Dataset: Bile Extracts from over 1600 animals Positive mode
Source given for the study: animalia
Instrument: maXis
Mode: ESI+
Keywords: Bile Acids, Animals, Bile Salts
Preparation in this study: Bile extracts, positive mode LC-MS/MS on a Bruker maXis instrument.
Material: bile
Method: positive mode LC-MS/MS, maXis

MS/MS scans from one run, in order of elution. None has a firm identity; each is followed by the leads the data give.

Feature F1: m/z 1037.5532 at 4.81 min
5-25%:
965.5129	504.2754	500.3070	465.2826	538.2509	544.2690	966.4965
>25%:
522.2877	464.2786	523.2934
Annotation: Tentative composition C52H90KN2O12S2+. This ion alone may not settle the call. Some main peaks are unassigned, so the spectrum may be mixed.

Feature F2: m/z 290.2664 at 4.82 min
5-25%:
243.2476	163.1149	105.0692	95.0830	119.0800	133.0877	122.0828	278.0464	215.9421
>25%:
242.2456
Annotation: Tentative composition C16H36NO3+. This scan alone may not settle the call. Confidence 0.78.
Peak assignments: 105.0692 C8H9+; 242.2456 C15H32NO+ (loss of CH4O2)

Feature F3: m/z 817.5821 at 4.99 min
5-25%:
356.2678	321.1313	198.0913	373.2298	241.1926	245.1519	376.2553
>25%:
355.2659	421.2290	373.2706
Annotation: Tentative composition C48H81O10+.

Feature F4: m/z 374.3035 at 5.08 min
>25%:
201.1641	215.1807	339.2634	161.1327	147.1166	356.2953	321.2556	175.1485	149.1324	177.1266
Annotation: Tentative composition C24H40NO2+. Confidence 0.70.
Structure candidates, most likely first: CC(CCC(N)=O)C1CCC2C3CC=C4CC(O)CCC4(C)C3CCC12C as [M+H]+ (0.18); CC(CCC(N)=O)C1CCC2C3C(O)CC4CC(O)CCC4(C)C3CCC12C as [M+H-H2O]+ (0.05); CC(CCC(N)=O)C1CCC2C3CC(O)C4CC(O)CCC4(C)C3CCC12C as [M+H-H2O]+ (in silico) (0.04); something else (0.73)
Peak assignments: 147.1166 C11H15+; 149.1324 C11H17+; 161.1327 C12H17+; 175.1485 C13H19+; 177.1266 C12H17O+; 201.1641 C15H21+; 321.2556 C24H33+ (loss of 2 H2O + NH3); 339.2634 C24H35O+ (loss of H2O + NH3); 356.2953 C24H38NO+ (loss of H2O)

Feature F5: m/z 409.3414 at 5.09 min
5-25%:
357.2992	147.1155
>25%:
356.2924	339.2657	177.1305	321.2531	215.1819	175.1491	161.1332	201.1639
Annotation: Tentatively CC(CCC(N)=O)C1CCC2C3C(O)CC4CC(O)CCC4(C)C3CCC12C or a related isomer (C24H41NO3, [M+NH4]+). Likely class: Steroids and steroid derivatives. Confidence 0.51.
Structure candidates for C24H41NO3 [M+NH4]+, most likely first: CC(CCC(N)=O)C1CCC2C3C(O)CC4CC(O)CCC4(C)C3CCC12C (0.41); CC(CCC(N)=O)C1CCC2C3CC(O)C4CC(O)CCC4(C)C3CCC12C (in silico) (0.05); CC(CCC(N)=O)C1CCC2C3CCC4CC(O)CCC4(C)C3CC(O)C12C (0.04); something else (0.50)
Peak assignments: 147.1155 C11H15+; 161.1332 C12H17+; 175.1491 C13H19+; 201.1639 C15H21+; 321.2531 C19H33N2O2+ (loss of C5H12O); 339.2657 C19H35N2O3+ (loss of C5H10); 356.2924 C24H38NO+ (loss of 2 H2O + NH3)

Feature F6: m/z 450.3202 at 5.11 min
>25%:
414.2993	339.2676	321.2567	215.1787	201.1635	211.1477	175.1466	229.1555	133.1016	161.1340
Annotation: Likely Glycoursodeoxycholic acid, CC(CCC(=O)NCC(=O)O)C1CCC2C3C(O)CC4CC(O)CCC4(C)C3CCC12C (C26H43NO5, [M+H]+). Likely class: Steroids and steroid derivatives. Confidence 0.81.
Structure candidates for C26H43NO5 [M+H]+, most likely first: Glycoursodeoxycholic acid, CC(CCC(=O)NCC(=O)O)C1CCC2C3C(O)CC4CC(O)CCC4(C)C3CCC12C (0.81); glycodeoxycholic acid, CC(CCC(=O)NCC(=O)O)C1CCC2C3CCC4CC(O)CCC4(C)C3CC(O)C12C (0.03); something else (0.16)
Peak assignments: 133.1016 C10H13+; 175.1466 C13H19+; 201.1635 C15H21+; 211.1477 C16H19+; 215.1787 C16H23+; 229.1555 C16H21O+; 321.2567 C24H33+; 339.2676 C24H35O+; 414.2993 C26H40NO3+ (loss of 2 H2O)

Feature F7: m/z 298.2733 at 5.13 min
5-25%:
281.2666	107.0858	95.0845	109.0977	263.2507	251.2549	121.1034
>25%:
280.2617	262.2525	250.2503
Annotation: Tentatively the lipid SPB 18:2;O2 (C18H35NO2, [M+H]+). Confidence 0.58.
Peak assignments: 95.0845 C7H11+; 107.0858 C8H11+; 250.2503 C17H32N+ (loss of CH4O2); 262.2525 C18H32N+ (loss of 2 H2O); 280.2617 C18H34NO+ (loss of H2O)

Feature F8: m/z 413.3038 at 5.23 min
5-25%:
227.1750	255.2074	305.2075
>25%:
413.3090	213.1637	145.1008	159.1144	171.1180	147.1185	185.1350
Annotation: Small ions: 145.1008 C11H13+.

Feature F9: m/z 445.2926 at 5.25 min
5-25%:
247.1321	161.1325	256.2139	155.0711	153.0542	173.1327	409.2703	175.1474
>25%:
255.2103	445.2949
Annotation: Tentative composition C27H41O5+. This scan alone may not settle the call. Confidence 0.72.
Peak assignments: 153.0542 C8H9O3+; 155.0711 C8H11O3+; 161.1325 C12H17+; 173.1327 C13H17+; 175.1474 C13H19+; 247.1321 C15H19O3+; 255.2103 C19H27+; 409.2703 C27H37O3+ (loss of 2 H2O); 445.2949 C27H41O5+ (precursor)

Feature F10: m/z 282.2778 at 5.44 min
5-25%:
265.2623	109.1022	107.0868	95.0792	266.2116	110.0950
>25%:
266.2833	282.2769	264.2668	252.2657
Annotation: Composition C18H36NO+; not identified further. This scan alone may not settle the call.

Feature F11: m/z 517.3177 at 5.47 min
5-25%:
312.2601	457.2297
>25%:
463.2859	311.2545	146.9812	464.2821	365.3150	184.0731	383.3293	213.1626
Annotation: Ion C27H49O7S+, likely [M+H]+ of C27H48O7S; structure open. Likely class: Steroids and steroid derivatives. This scan alone may not settle the call. Confidence 0.88.
Peak assignments: 213.1626 C16H21+; 311.2545 C19H35O3+; 383.3293 C24H47OS+; 463.2859 C27H43O4S+ (loss of 3 H2O)

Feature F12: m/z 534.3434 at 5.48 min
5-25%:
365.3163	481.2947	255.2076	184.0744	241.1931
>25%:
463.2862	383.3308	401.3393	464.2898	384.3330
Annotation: Tentative composition C27H52NO7S+. Confidence 0.69.
Peak assignments: 184.0744 C12H10NO+; 241.1931 C18H25+; 255.2076 C19H27+; 383.3308 C24H47OS+; 401.3393 C24H49O2S+; 463.2862 C27H43O4S+ (loss of H9NO3); 481.2947 C27H45O5S+ (loss of 2 H2O + NH3)

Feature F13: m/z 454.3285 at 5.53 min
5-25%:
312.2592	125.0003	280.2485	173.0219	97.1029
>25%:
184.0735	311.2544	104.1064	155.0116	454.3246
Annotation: Tentative composition C22H49NO6P+. Likely class: Glycerophospholipids. Confidence 0.61.
Structure candidates for C22H48NO6P [M+H]+, most likely first: CCCCCCCCOCC(COP(=O)([O-])OCC[N+](C)(C)C)OCCCCCC (in silico) (0.11); something else (0.89)
Peak assignments: 104.1064 C5H14NO+; 125.0003 C2H6O4P+; 311.2544 C19H35O3+; 454.3246 C22H49NO6P+ (precursor)

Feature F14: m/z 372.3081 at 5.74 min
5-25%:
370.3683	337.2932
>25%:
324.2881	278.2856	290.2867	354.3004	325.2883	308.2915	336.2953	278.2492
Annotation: Tentative composition C21H42NO4+. Confidence 0.54.
Peak assignments: 278.2492 C18H32NO+ (loss of C3H10O3); 278.2856 C19H36N+ (loss of C2H6O4); 308.2915 C20H38NO+ (loss of CH2O2 + H2O); 324.2881 C20H38NO2+ (loss of CH4O2); 354.3004 C21H40NO3+ (loss of H2O)

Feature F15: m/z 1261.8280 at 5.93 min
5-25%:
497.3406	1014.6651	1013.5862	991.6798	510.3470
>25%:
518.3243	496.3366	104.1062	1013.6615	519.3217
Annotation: Small ions: 104.1062 C5H14NO+. Often a marker: 104.1062 (choline); isomers are possible.

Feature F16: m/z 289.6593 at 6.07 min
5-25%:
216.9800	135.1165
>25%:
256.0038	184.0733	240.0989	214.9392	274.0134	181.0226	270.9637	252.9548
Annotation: No confident match or formula.

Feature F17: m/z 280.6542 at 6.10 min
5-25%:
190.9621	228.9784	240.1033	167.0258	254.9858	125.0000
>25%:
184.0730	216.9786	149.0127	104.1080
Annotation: No confident match or formula.

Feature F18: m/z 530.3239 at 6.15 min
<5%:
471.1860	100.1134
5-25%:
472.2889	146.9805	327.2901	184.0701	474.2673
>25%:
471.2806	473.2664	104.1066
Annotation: Tentatively the lipid LPE 22:4 (C27H48NO7P, [M+H]+). This scan alone may not settle the call. Confidence 0.58.
Peak assignments: 104.1066 C5H14NO+; 327.2901 C20H39O3+; 471.2806 C25H44O6P+ (loss of C2H5NO); 473.2664 C24H42O7P+ (loss of C3H7N)

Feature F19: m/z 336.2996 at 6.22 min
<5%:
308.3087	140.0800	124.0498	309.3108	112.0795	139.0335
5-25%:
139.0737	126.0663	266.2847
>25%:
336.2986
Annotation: Ion C20H38N3O+, likely [M+H]+ of C20H37N3O; structure open. Confidence 0.76.
Peak assignments: 124.0498 C5H6N3O+; 126.0663 C5H8N3O+; 266.2847 C18H36N+ (loss of C2H2N2O); 336.2986 C20H38N3O+ (precursor)

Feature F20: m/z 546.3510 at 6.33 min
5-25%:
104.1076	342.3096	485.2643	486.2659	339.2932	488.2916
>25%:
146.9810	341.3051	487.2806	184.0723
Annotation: Likely the lipid LPC 18:0 (C26H54NO7P, [M+Na]+). Confidence 0.76.
Peak assignments: 104.1076 C5H14NO+; 146.9810 C2H5NaO4P+; 341.3051 C21H41O3+; 487.2806 C23H45NaO7P+ (loss of C3H9N)

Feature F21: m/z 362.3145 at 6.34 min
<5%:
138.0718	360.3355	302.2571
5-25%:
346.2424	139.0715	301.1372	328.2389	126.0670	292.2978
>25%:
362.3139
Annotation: Unassigned.

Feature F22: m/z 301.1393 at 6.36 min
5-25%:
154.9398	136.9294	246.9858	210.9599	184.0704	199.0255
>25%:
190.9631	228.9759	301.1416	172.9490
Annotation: Tentative composition C16H22NaO4+. This ion alone may not settle the call. Some main peaks are unassigned, so the spectrum may be mixed.

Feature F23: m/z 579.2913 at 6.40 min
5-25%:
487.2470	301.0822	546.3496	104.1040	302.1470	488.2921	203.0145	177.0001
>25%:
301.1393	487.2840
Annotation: Tentative composition C32H44NaO8+. This scan alone may not settle the call. Confidence 0.75.
Peak assignments: 177.0001 C3H6NaO7+; 203.0145 C5H8NaO7+

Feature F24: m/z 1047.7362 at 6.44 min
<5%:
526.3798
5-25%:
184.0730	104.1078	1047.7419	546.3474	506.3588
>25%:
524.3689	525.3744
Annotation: Composition C52H109N2O14P2+; not identified further. Some main peaks are unassigned, so the spectrum may be mixed.

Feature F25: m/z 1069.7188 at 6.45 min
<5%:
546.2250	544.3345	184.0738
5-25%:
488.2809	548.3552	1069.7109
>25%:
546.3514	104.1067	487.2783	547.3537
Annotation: Composition C52H108N2NaO14P2+; not identified further. Some main peaks are unassigned, so the spectrum may be mixed.

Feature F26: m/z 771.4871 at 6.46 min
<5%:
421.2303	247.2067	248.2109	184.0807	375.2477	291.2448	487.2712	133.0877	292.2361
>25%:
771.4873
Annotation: Tentatively the lipid PS 34:5 (C40H68NO10P, [M+NH4]+). This scan alone may not settle the call. Confidence 0.69.
Peak assignments: 184.0807 C5H14NO6+; 247.2067 C17H27O+; 487.2712 C20H44N2O9P+; 771.4873 C40H72N2O10P+ (precursor)

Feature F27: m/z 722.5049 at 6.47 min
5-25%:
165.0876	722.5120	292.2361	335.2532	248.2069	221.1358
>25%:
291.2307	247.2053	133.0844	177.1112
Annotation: Tentatively CCCCCCCCCc1ccc(OCCOCCOCCOCCOCCOCCOCCOCCOCCOCCOCCO)cc1 or a related isomer (C37H68O12, [M+NH4]+). Likely class: Phenol ethers. Confidence 0.52.
Structure candidates for C37H68O12 [M+NH4]+, most likely first: CCCCCCCCCc1ccc(OCCOCCOCCOCCOCCOCCOCCOCCOCCOCCOCCO)cc1 (0.39); CCCCCCC(C)(C)c1ccc(OCCOCCOCCOCCOCCOCCOCCOCCOCCOCCOCCO)cc1 (0.05); CCC(C)CCC(CC)c1ccc(OCCOCCOCCOCCOCCOCCOCCOCCOCCOCCOCCO)cc1 (0.05); CCCCCC(C)(CC)c1ccc(OCCOCCOCCOCCOCCOCCOCCOCCOCCOCCOCCO)cc1 (0.04); something else (0.47)
Peak assignments: 133.0844 C6H13O3+; 177.1112 C8H17O4+; 221.1358 C10H21O5+; 247.2053 C17H27O+; 291.2307 C19H31O2+

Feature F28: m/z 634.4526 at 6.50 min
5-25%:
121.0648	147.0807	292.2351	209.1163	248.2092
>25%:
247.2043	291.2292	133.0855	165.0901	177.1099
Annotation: Tentatively Nonoxynol-9, CCCCCCCCCc1ccc(OCCOCCOCCOCCOCCOCCOCCOCCOCCO)cc1 (C33H60O10, [M+NH4]+). Likely class: Phenol ethers. Confidence 0.52.
Structure candidates for C33H60O10 [M+NH4]+, most likely first: Nonoxynol-9, CCCCCCCCCc1ccc(OCCOCCOCCOCCOCCOCCOCCOCCOCCO)cc1 (0.52); CCC(C)CCC(CC)c1ccc(OCCOCCOCCOCCOCCOCCOCCOCCOCCO)cc1 (0.07); CCC(C)CC(C)(CC)c1ccc(OCCOCCOCCOCCOCCOCCOCCOCCOCCO)cc1 (0.06); CCCCCCC(C)(C)c1ccc(OCCOCCOCCOCCOCCOCCOCCOCCOCCO)cc1 (0.05); something else (0.30)
Peak assignments: 121.0648 C8H9O+; 133.0855 C6H13O3+; 147.0807 C10H11O+; 165.0901 C10H13O2+; 177.1099 C8H17O4+; 209.1163 C12H17O3+; 247.2043 C17H27O+; 291.2292 C19H31O2+

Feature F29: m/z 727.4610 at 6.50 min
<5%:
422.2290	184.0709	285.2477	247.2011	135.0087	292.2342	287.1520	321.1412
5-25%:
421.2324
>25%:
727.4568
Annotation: Composition C37H68NaO12+; not identified further. This ion alone may not settle the call.

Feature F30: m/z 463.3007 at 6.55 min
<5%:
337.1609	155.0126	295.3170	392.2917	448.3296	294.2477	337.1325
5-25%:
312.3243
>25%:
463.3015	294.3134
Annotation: Composition C25H44NaO6+; not identified further. This ion alone may not settle the call.

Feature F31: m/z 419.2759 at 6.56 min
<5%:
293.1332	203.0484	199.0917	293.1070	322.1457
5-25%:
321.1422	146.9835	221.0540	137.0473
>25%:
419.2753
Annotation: Tentative composition C25H39O5+. This scan alone may not settle the call.

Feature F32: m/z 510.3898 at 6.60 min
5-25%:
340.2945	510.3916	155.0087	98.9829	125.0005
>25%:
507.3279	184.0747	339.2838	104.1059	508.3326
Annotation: Composition C26H57NO6P+; not identified further.

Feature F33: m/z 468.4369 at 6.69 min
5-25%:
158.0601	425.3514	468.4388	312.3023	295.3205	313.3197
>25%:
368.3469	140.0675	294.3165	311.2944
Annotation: Composition C29H58NO3+; not identified further. This scan alone may not settle the call.

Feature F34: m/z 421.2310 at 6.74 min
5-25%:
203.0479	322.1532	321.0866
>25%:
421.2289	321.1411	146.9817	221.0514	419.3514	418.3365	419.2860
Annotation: Tentatively Tri(butoxyethyl)phosphate, CCCCOCCOP(=O)(OCCOCCCC)OCCOCCCC (C18H39O7P, [M+Na]+).
